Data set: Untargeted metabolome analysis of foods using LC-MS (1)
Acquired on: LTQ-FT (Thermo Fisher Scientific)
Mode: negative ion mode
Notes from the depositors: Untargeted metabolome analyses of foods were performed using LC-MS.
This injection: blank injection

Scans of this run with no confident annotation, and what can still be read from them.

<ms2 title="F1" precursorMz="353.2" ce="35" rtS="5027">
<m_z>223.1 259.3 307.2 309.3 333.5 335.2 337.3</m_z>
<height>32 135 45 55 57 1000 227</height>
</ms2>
Tentative composition C23H29O3-. This spectrum alone may not be enough to confirm it.

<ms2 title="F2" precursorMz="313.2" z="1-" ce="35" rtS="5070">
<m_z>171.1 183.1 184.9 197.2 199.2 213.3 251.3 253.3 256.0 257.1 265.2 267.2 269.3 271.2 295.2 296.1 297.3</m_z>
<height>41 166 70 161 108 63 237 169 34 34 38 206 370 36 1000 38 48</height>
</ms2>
Tentative composition C18H33O4-. This spectrum alone may not be enough to confirm it.

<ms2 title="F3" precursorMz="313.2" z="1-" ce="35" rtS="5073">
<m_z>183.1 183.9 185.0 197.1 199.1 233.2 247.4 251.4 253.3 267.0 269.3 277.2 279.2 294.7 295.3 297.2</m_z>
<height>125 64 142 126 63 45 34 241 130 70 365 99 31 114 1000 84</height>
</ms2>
Tentative composition C18H33O4-. This spectrum alone may not be enough to confirm it.

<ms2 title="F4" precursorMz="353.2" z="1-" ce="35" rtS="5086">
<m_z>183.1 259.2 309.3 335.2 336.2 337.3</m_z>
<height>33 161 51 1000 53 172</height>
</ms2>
Tentative composition C23H29O3-. This spectrum alone may not be enough to confirm it.

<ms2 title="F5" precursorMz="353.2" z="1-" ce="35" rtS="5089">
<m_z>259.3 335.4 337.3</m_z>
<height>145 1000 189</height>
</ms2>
Tentative composition C23H29O3-. This spectrum alone may not be enough to confirm it.

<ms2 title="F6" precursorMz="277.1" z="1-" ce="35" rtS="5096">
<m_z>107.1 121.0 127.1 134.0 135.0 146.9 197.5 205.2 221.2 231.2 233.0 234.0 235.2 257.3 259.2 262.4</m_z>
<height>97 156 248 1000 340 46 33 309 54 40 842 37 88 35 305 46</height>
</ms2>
Tentative composition C16H21O4-. This spectrum alone may not be enough to confirm it.

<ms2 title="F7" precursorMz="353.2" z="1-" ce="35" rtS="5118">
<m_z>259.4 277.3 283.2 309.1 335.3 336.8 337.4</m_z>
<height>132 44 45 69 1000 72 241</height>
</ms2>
Tentative composition C23H29O3-. This spectrum alone may not be enough to confirm it.

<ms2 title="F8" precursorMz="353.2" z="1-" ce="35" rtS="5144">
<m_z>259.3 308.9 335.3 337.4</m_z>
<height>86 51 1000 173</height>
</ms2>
Tentative composition C23H29O3-. This spectrum alone may not be enough to confirm it.

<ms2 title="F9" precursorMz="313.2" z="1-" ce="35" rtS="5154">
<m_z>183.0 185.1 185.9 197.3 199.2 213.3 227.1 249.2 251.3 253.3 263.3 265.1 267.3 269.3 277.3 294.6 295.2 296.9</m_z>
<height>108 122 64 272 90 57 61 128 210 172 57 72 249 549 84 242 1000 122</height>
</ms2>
Tentative composition C18H33O4-. This spectrum alone may not be enough to confirm it.

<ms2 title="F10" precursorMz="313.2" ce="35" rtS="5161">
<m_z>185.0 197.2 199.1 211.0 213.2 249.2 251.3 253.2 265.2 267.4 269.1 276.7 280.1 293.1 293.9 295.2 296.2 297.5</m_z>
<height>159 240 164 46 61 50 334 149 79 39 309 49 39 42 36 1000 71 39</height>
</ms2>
Tentative composition C18H33O4-. This spectrum alone may not be enough to confirm it.

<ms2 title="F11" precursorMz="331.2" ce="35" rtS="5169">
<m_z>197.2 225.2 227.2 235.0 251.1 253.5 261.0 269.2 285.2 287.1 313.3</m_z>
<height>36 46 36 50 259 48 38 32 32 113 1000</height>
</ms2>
Tentative composition C18H35O5-. This ion alone may not settle the call.

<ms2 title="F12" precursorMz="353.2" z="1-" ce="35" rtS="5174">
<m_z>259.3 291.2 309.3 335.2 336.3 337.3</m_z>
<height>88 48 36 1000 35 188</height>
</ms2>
Tentative composition C23H29O3-. This spectrum alone may not be enough to confirm it.

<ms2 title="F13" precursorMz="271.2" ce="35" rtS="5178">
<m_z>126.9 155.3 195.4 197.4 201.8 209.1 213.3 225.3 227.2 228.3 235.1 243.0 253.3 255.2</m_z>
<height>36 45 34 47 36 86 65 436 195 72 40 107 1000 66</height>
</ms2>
Tentative composition C16H31O3-. This scan alone may not settle the call.

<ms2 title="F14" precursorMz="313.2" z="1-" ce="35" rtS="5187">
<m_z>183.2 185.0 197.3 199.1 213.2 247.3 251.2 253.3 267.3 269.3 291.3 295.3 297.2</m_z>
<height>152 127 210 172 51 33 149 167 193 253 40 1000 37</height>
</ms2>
Tentative composition C18H33O4-. This spectrum alone may not be enough to confirm it.

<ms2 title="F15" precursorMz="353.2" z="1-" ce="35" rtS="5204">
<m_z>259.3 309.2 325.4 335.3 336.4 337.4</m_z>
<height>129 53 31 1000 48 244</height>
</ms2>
Tentative composition C23H29O3-. This spectrum alone may not be enough to confirm it.

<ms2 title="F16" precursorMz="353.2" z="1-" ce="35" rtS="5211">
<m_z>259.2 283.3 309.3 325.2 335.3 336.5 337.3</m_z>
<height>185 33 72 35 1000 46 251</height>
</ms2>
Tentative composition C23H29O3-. This spectrum alone may not be enough to confirm it.

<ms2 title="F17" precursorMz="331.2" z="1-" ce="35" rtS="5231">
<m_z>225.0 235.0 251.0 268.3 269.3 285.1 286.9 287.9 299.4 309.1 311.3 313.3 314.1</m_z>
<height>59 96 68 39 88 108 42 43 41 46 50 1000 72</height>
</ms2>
Tentative composition C18H35O5-. This ion alone may not settle the call.

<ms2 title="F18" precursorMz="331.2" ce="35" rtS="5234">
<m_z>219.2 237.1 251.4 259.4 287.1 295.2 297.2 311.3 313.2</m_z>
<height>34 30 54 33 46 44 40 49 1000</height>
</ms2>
Tentative composition C18H35O5-. This ion alone may not settle the call. Estimated probability 0.78.

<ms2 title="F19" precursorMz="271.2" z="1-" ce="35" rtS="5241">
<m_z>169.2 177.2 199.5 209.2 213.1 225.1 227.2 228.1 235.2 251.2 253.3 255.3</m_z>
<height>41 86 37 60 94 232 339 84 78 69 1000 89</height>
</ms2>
The ion is C16H31O3-. This scan alone may not settle the call.

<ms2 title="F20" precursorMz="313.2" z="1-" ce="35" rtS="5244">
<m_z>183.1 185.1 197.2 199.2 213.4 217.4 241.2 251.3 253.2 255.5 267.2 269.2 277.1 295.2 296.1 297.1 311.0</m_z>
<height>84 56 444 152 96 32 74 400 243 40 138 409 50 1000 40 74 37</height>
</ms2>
Tentative composition C18H33O4-. This spectrum alone may not be enough to confirm it.

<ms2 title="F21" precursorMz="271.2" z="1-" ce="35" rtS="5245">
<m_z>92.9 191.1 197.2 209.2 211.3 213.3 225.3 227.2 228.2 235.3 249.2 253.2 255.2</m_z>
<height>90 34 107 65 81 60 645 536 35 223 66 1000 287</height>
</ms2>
Tentative composition C16H31O3-. This scan alone may not settle the call.

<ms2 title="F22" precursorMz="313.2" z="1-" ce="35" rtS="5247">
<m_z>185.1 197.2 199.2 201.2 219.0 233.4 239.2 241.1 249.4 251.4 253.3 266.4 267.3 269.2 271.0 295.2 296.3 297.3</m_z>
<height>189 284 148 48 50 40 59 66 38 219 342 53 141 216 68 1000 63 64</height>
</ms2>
Tentative composition C18H33O4-. This ion alone may not settle the call.

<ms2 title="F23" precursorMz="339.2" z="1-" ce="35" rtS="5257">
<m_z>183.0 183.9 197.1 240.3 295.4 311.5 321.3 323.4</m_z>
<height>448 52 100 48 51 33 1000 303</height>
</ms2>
Tentative composition C23H31O2-. This spectrum alone may not be enough to confirm it.

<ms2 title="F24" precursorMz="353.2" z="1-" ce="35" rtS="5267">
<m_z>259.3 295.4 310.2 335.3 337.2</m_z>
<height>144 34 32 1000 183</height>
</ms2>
Tentative composition C23H29O3-. This spectrum alone may not be enough to confirm it.

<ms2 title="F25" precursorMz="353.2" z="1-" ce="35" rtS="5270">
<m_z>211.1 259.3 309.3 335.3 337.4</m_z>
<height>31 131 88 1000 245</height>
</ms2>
Tentative composition C23H29O3-. This spectrum alone may not be enough to confirm it.
